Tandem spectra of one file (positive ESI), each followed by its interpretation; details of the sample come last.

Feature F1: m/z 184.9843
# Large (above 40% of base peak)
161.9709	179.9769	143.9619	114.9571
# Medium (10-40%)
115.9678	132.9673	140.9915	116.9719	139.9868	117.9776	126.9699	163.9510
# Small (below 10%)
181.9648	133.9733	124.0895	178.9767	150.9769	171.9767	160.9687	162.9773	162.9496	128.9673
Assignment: Reads as inorganic or metal-containing ion. This scan alone may not settle the call. Confidence 0.78. Retention 9.9 min.

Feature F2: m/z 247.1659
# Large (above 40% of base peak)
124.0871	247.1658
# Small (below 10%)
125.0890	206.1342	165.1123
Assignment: Tentative composition C12H19N6+. Confidence 0.74. Retention 9.9 min.
Peak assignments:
- 124.0871 C6H10N3+ (C6H9N3 lost)
- 247.1658 C12H19N6+ precursor

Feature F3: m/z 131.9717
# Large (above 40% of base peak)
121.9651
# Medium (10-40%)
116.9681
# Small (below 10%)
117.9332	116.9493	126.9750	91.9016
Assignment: Reads as inorganic or metal-containing ion. Confidence 0.80. Retention 9.9 min.

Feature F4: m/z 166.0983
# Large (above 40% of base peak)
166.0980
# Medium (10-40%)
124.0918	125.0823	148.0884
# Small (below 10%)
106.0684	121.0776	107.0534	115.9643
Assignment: The ion is C8H12N3O+. This scan alone may not settle the call. Retention 9.9 min.

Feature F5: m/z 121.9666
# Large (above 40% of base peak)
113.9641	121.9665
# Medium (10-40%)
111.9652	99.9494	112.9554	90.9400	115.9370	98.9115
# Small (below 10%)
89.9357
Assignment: Reads as inorganic or metal-containing ion. Confidence 0.80. Retention 9.9 min.

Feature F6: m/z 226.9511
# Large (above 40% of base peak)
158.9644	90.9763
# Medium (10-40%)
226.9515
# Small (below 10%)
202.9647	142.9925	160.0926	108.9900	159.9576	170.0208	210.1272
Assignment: Reads as inorganic or metal-containing ion. Confidence 0.80. Retention 9.9 min.

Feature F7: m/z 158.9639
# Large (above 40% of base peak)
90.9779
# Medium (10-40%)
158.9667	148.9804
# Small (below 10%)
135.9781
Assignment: Reads as inorganic or metal-containing ion. Confidence 0.80. Retention 9.9 min.

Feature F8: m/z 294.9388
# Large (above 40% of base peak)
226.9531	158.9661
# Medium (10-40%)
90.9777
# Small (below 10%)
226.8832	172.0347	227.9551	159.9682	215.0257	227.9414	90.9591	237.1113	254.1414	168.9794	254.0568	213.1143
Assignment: Reads as salt cluster ion (C4O4F6Na3+). Confidence 0.97. Retention 9.9 min.

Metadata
Acquired on: maXis
Study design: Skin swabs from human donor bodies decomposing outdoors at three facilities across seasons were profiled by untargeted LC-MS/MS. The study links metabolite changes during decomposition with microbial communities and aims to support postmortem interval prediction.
Run type: blank
Method: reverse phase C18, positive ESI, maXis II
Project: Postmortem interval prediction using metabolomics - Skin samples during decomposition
